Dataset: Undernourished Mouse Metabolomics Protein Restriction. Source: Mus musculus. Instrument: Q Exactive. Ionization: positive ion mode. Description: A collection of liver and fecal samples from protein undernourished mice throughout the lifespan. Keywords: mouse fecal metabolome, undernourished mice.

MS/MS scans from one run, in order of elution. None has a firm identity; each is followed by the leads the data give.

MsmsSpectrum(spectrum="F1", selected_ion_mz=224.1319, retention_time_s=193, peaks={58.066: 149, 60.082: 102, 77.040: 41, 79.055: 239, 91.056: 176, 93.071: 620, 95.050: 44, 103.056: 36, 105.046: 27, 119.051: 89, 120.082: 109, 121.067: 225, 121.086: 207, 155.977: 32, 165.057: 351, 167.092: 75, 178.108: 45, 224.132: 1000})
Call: Mass differences fit C3H9N to 165.057. Low-mass fragments fit 121.086 C5H13O3+.

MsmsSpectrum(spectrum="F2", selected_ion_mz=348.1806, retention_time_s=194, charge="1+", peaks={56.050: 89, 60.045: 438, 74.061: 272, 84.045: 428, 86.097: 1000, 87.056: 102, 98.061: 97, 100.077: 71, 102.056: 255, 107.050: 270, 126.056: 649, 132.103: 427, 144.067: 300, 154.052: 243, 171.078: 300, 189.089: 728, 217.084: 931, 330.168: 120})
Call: Low-mass fragments fit 84.045 C4H6NO+, 74.061 C3H8NO+, 60.045 C2H6NO+. Possible markers: 84.045 (glutamate or glutamine fragment).

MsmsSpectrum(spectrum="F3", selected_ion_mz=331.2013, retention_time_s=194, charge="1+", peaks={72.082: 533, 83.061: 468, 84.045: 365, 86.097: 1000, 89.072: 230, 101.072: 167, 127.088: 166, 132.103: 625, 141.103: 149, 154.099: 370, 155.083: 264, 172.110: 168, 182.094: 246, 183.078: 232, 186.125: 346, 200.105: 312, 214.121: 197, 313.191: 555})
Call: Mass differences fit H2O to 313.191. Low-mass fragments fit 89.072 C3H9N2O+.

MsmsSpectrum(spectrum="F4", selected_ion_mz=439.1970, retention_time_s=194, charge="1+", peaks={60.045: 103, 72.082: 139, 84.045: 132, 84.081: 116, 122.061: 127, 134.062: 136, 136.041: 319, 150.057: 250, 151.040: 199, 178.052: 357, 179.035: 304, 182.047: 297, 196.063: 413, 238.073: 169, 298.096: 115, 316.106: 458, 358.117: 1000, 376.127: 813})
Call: Low-mass fragments fit 84.081 C5H10N+, 84.045 C4H6NO+.

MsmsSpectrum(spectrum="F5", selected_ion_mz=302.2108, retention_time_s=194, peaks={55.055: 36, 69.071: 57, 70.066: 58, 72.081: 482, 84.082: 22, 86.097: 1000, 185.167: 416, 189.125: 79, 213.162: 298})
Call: Low-mass fragments fit 72.081 C4H10N+, 70.066 C4H8N+, 69.071 C5H9+.

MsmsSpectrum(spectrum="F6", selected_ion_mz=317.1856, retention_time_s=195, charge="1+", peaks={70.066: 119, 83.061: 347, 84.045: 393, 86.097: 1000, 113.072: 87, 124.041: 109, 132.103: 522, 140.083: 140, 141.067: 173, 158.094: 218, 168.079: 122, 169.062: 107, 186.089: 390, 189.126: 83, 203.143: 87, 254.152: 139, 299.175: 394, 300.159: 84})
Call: Mass differences fit H2O to 299.175. Low-mass fragments fit 84.045 C4H6NO+, 83.061 C4H7N2+, 70.066 C4H8N+. Possible markers: 84.045 (glutamate or glutamine fragment).

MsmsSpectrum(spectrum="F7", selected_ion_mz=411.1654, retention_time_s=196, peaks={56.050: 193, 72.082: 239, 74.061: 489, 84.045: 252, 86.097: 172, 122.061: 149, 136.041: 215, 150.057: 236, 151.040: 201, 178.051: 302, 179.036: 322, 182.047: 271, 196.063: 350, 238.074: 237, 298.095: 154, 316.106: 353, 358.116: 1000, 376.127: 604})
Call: Mass differences fit H2O + NH3 to 376.127. Low-mass fragments fit 86.097 C5H12N+, 74.061 C3H8NO+, 72.082 C4H10N+. Possible markers: 86.097 (leucine or isoleucine immonium).

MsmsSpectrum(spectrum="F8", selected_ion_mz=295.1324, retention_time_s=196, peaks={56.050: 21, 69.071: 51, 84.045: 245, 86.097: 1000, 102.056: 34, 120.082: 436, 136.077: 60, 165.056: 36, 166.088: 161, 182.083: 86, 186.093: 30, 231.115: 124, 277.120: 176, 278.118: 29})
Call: Mass differences fit CH2O2 + H2O to 231.115. Low-mass fragments fit 69.071 C5H9+.

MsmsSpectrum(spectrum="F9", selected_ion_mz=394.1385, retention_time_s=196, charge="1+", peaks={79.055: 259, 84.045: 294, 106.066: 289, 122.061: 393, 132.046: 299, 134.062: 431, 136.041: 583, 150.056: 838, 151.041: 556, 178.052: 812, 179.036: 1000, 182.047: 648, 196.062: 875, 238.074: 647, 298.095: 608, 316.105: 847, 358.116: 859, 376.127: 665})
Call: Mass differences fit H2O to 376.127, 2 H2O to 358.116. Low-mass fragments fit 79.055 C6H7+.

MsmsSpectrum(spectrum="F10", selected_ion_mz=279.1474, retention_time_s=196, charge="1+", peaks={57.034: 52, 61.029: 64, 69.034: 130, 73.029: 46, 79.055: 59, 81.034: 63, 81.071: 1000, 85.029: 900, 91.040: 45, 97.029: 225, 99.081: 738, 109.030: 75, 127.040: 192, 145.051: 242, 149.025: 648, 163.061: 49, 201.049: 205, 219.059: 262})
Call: Low-mass fragments fit 79.055 C6H7+, 69.034 C4H5O+, 61.029 C2H5O2+, 57.034 C3H5O+.

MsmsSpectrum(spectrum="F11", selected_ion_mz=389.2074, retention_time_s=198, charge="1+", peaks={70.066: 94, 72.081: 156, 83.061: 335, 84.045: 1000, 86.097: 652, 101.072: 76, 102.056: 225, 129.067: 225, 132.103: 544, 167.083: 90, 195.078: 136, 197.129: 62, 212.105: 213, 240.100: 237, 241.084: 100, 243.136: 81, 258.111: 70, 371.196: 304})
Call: Mass differences fit H2O to 371.196. Low-mass fragments fit 83.061 C4H7N2+, 72.081 C4H10N+, 70.066 C4H8N+.

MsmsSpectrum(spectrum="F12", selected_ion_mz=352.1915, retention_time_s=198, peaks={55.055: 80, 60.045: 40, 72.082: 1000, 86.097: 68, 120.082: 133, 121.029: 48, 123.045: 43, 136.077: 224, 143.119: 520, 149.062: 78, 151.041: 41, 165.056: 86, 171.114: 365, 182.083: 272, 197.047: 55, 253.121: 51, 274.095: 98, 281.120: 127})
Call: Low-mass fragments fit 86.097 C5H12N+, 72.082 C4H10N+.

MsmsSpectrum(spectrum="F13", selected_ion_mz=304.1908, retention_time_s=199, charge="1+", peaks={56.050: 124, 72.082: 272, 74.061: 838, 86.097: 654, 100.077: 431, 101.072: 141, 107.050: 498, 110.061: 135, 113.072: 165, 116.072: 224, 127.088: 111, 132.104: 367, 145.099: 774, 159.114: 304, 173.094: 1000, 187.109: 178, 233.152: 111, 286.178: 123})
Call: Low-mass fragments fit 74.061 C3H8NO+, 72.082 C4H10N+.

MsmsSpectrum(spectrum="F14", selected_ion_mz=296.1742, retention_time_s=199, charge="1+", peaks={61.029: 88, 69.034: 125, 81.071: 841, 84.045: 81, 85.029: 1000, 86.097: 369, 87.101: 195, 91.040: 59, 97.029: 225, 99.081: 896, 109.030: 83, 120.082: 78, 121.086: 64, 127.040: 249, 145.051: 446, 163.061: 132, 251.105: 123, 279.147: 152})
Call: Mass differences fit NH3 to 279.147. Low-mass fragments fit 121.086 C5H13O3+, 69.034 C4H5O+.

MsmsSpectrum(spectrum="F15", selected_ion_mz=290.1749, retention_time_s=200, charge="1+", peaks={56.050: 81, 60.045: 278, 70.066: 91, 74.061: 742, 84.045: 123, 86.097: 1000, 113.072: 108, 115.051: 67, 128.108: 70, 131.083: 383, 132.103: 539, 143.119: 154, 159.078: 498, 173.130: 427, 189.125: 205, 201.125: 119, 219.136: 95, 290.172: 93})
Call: Low-mass fragments fit 74.061 C3H8NO+, 70.066 C4H8N+, 56.050 C3H6N+.

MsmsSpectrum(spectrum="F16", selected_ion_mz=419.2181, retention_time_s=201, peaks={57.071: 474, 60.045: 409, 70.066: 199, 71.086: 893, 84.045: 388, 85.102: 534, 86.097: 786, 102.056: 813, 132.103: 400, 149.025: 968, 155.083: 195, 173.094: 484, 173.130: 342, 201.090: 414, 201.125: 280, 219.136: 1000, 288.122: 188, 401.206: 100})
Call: Mass differences fit H2O to 401.206. Low-mass fragments fit 71.086 C5H11+, 70.066 C4H8N+, 60.045 C2H6NO+. Possible markers: 70.066 (proline immonium).

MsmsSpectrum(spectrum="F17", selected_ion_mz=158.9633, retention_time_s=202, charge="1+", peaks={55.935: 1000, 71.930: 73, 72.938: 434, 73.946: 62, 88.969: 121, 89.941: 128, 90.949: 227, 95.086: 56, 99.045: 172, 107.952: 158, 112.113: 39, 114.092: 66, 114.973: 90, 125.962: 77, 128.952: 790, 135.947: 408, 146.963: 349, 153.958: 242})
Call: Reads as inorganic or metal-containing ion.

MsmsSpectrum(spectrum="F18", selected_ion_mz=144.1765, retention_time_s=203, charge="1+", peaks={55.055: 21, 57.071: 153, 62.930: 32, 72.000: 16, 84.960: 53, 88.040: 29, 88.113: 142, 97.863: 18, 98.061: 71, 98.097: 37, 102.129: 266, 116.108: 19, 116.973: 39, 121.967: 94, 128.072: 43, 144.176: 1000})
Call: Mass differences fit C3H6 to 102.129, C4H8 to 88.113.

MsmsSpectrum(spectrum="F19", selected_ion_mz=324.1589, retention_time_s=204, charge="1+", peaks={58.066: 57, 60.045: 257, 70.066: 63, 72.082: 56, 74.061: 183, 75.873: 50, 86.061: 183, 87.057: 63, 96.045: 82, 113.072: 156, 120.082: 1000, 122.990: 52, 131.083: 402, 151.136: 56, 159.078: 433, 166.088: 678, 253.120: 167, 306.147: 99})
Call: Best ion formula, uncertain: C12H26N3O5S+. Another ion of the same compound would help confirm this.

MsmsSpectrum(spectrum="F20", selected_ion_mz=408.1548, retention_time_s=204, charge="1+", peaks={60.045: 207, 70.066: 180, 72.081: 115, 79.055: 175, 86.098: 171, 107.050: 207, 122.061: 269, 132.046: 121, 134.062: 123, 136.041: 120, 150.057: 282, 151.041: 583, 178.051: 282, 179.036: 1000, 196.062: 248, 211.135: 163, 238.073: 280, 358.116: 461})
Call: Best ion formula, uncertain: C20H23N3NaO5+. Another ion of the same compound would help confirm this.
Peaks:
- 238.073 = C14H10N2O2+•
- 211.135 = C15H17N+•
- 196.062 = C12H8N2O+•
- 72.081 = C4H10N+
- 70.066 = C4H8N+
- 60.045 = C2H6NO+

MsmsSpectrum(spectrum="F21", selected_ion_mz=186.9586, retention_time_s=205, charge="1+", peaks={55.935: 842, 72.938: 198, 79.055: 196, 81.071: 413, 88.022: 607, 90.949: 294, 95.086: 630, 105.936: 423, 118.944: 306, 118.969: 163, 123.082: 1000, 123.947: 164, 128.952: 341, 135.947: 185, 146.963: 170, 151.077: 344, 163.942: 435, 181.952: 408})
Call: Reads as inorganic or metal-containing ion.

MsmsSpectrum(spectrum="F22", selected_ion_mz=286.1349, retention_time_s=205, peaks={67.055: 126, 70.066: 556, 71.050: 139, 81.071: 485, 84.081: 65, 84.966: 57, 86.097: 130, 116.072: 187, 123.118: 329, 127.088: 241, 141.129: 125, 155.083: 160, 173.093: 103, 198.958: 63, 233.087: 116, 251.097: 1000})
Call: Mass differences fit H2O + NH3 to 251.097. Low-mass fragments fit 86.097 C5H12N+, 84.081 C5H10N+, 70.066 C4H8N+. Possible markers: 70.066 (proline immonium).

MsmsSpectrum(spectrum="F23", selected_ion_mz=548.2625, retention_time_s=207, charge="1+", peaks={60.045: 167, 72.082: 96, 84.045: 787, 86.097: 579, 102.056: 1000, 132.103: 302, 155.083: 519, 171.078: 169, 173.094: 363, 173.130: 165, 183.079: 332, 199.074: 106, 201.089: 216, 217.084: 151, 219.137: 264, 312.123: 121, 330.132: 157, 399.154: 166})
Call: Low-mass fragments fit 72.082 C4H10N+, 60.045 C2H6NO+.

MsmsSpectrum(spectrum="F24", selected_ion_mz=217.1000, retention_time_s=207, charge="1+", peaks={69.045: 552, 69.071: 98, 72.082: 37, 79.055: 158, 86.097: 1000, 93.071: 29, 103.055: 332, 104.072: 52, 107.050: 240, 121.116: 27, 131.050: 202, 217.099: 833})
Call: Low-mass fragments fit 69.071 C5H9+, 69.045 C3H5N2+.

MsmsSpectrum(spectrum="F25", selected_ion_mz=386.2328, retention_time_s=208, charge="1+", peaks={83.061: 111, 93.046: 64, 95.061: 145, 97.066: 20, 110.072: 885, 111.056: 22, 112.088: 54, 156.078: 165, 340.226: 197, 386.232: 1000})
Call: Mass differences fit CH2O2 to 340.226. Low-mass fragments fit 83.061 C4H7N2+.
